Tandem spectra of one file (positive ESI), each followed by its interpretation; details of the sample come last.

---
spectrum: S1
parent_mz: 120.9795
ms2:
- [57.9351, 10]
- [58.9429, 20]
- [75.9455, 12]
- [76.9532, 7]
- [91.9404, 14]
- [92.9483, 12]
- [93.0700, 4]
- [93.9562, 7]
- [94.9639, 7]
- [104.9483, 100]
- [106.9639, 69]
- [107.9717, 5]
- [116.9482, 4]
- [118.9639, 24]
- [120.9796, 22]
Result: Reads as inorganic or metal-containing ion. Eluted at 20.6 min.

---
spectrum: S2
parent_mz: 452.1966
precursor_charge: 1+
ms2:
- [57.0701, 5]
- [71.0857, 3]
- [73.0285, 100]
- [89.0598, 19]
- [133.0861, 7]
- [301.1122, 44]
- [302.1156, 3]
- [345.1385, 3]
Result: Ranked ion formulas (unconfirmed): C19H36NO7P2+ (97% of fragment height). Top candidate: [M+H]+ of C19H35NO7P2. Under C19H36NO7P2+: fragment formulas: 301.1122 C14H23O3P2+, 133.0861 C6H13O3+, 89.0598 C4H9O2+, 73.0285 C3H5O2+, 57.0701 C4H9+. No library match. Eluted at 20.5 min.

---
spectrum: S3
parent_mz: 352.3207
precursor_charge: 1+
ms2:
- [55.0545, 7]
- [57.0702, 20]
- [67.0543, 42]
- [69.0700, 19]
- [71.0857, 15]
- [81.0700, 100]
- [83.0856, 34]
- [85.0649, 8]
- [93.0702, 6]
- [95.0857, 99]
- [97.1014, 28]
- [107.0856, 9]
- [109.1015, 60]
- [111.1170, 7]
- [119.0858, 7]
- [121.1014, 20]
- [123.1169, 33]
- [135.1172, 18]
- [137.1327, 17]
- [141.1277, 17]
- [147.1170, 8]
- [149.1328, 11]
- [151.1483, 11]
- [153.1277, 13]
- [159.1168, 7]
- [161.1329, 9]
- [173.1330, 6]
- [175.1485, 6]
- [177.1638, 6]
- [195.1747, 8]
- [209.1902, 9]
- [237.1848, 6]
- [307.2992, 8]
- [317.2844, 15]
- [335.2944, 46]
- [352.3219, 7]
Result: A weak lead: FA 22:3, C22H38O2, [M+NH4]+. Eluted at 20.6 min.
Peaks: 352.3219 = precursor; 335.2944 = C22H39O2+ loss of NH3; 317.2844 = C22H37O+ loss of H2O + NH3; 307.2992 = C21H39O+ loss of CH3NO; 237.1848 = C15H25O2+ loss of C7H17N; 209.1902 = C14H25O+ loss of C8H17NO; 195.1747 = C13H23O+ loss of C9H19NO; 177.1638 = C13H21+ loss of C9H21NO2; 175.1485 = C13H19+ loss of C9H23NO2; 173.1330 = C13H17+ loss of C9H25NO2; 161.1329 = C12H17+ loss of C10H25NO2; 159.1168 = C12H15+ loss of C10H27NO2; 153.1277 = C10H17O+ loss of C12H25NO; 151.1483 = C11H19+; 149.1328 = C11H17+; 147.1170 = C11H15+; 141.1277 = C9H17O+; 137.1327 = C10H17+; 135.1172 = C10H15+; 123.1169 = C9H15+; 121.1014 = C9H13+; 119.0858 = C9H11+; 111.1170 = C8H15+; 109.1015 = C8H13+; 107.0856 = C8H11+; 97.1014 = C7H13+; 95.0857 = C7H11+; 93.0702 = C7H9+; 85.0649 = C5H9O+; 83.0856 = C6H11+; 81.0700 = C6H9+; 71.0857 = C5H11+; 69.0700 = C5H9+; 67.0543 = C5H7+; 57.0702 = C4H9+; 55.0545 = C4H7+

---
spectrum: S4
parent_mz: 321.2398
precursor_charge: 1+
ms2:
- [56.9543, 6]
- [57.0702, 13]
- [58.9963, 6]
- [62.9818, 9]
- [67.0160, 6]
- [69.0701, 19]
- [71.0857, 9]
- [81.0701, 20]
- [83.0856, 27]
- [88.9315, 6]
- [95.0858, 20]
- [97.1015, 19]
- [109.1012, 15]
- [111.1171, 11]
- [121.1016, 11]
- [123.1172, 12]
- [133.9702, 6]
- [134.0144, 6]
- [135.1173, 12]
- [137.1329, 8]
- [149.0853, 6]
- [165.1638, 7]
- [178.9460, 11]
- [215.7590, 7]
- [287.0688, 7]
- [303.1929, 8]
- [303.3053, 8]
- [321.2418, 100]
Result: Best ion formula, uncertain: C18H34NaO3+. Eluted at 20.7 min.
Peaks: 321.2418 = precursor; 165.1638 = C12H21+ loss of C6H13NaO3; 137.1329 = C10H17+ loss of C8H17NaO3; 135.1173 = C10H15+ loss of C8H19NaO3; 123.1172 = C9H15+ loss of C9H19NaO3; 121.1016 = C9H13+; 111.1171 = C8H15+; 109.1012 = C8H13+; 97.1015 = C7H13+; 95.0858 = C7H11+; 83.0856 = C6H11+; 81.0701 = C6H9+; 71.0857 = C5H11+; 69.0701 = C5H9+; 67.0160 = C2H4NaO+; 57.0702 = C4H9+

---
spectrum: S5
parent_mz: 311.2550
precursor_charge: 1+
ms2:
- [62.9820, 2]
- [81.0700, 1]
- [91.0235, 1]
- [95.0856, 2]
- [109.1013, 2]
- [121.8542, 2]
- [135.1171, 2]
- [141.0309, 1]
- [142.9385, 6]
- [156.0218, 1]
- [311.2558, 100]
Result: Composition C17H36NaO3+; not identified further. Another ion of the same compound would help confirm this. Eluted at 20.6 min.

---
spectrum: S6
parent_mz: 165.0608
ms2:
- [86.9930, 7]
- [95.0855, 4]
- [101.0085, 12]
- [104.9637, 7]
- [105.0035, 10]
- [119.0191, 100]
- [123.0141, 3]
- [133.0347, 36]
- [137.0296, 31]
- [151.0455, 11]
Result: Likely magnesium adduct ion: MgC4H13O5+. Eluted at 20.6 min.

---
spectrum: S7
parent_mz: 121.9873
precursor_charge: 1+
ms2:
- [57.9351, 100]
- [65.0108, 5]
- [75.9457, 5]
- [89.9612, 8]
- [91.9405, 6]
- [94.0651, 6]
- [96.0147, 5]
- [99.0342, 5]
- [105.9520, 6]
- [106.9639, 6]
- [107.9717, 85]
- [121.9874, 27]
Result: Reads as inorganic or metal-containing ion. Eluted at 20.6 min.

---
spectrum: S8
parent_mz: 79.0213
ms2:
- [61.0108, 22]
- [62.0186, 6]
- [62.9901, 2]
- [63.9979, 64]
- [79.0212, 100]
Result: Best structure, with high confidence: Dimethyl sulfoxide, C[S+](C)[O-] (C2H6OS, [M+H]+). Eluted at 20.5 min.
Peaks: 79.0212 = precursor; 61.0108 = C2H5S+ loss of H2O
Structure candidates for C2H6OS [M+H]+, most likely first: Dimethyl sulfoxide, C[S+](C)[O-]: 0.90; not listed: 0.10

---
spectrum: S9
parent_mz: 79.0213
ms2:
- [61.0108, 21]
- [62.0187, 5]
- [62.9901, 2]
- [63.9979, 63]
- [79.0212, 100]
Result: Best structure, with high confidence: Dimethyl sulfoxide, C[S+](C)[O-] (C2H6OS, [M+H]+). Eluted at 20.7 min.
Peaks: 79.0212 = precursor; 61.0108 = C2H5S+ loss of H2O
Structure candidates for C2H6OS [M+H]+, most likely first: Dimethyl sulfoxide, C[S+](C)[O-]: 0.90; not listed: 0.10

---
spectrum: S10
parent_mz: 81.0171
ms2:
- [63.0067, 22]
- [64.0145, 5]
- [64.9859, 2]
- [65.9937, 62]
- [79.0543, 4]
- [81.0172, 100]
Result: Precursor loses H2O to 63.0067. No confident formula. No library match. Eluted at 20.6 min.

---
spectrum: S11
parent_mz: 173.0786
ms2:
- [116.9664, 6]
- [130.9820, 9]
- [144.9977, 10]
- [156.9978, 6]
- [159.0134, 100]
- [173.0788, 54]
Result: Best ion formula, uncertain: C6H14NaO4+. Another ion of the same compound would help confirm this. Much of the strong signal is not assigned to this ion. Eluted at 20.7 min.

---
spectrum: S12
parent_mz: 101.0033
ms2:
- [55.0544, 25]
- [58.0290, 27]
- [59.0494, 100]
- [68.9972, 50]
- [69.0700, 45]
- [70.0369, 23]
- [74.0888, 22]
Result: Composition C2H6NaOS+; not identified further. Another ion of the same compound would help confirm this. Eluted at 20.7 min.

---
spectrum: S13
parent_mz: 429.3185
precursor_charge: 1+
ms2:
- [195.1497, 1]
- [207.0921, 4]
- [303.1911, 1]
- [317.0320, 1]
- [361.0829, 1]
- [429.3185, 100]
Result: Composition C22H46NaO6+; not identified further. Another ion of the same compound would help confirm this. Eluted at 20.5 min.

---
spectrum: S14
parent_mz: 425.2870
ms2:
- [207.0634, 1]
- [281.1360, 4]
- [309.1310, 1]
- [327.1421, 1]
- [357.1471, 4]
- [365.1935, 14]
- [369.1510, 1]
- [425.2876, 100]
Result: Composition C22H42NaO6+; not identified further. Another ion of the same compound would help confirm this. Eluted at 20.6 min.

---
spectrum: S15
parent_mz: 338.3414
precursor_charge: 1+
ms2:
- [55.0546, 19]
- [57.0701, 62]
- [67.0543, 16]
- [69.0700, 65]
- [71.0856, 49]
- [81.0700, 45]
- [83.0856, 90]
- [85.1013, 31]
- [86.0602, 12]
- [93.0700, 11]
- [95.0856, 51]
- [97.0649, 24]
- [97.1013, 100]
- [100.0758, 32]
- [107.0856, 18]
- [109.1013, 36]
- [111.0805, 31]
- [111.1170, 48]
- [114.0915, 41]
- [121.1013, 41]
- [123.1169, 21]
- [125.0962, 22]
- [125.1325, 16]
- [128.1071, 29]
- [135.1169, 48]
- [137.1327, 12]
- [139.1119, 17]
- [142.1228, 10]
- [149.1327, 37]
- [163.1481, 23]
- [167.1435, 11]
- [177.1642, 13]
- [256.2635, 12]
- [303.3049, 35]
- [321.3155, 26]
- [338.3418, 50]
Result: C22H44NO+; most likely C22H43NO as [M+H]+. No structure assigned. Class: Fatty Acyls. Eluted at 20.5 min.
Peaks: 338.3418 = precursor; 321.3155 = C22H41O+ loss of NH3; 303.3049 = C22H39+ loss of H2O + NH3; 256.2635 = C16H34NO+ loss of C6H10; 177.1642 = C13H21+ loss of C9H23NO; 167.1435 = C11H19O+ loss of C11H25N; 163.1481 = C12H19+ loss of C10H25NO; 149.1327 = C11H17+ loss of C11H27NO; 142.1228 = C8H16NO+ loss of C14H28; 139.1119 = C9H15O+ loss of C13H29N; 137.1327 = C10H17+; 135.1169 = C10H15+; 128.1071 = C7H14NO+; 125.1325 = C9H17+; 125.0962 = C8H13O+; 123.1169 = C9H15+; 121.1013 = C9H13+; 114.0915 = C6H12NO+; 111.1170 = C8H15+; 111.0805 = C7H11O+; 109.1013 = C8H13+; 107.0856 = C8H11+; 100.0758 = C5H10NO+; 97.1013 = C7H13+; 97.0649 = C6H9O+; 95.0856 = C7H11+; 93.0700 = C7H9+; 86.0602 = C4H8NO+; 85.1013 = C6H13+; 83.0856 = C6H11+; 81.0700 = C6H9+; 71.0856 = C5H11+; 69.0700 = C5H9+; 67.0543 = C5H7+; 57.0701 = C4H9+; 55.0546 = C4H7+

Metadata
Mass spectrometer: Q Exactive HF
Sample: method: LC-HRMS Q Exactive HF, positive mode; material: river surface water; extract: solid-phase extraction (HLB disk), acetonitrile/water 10:90; setting: river, Luxembourg monitoring
Title: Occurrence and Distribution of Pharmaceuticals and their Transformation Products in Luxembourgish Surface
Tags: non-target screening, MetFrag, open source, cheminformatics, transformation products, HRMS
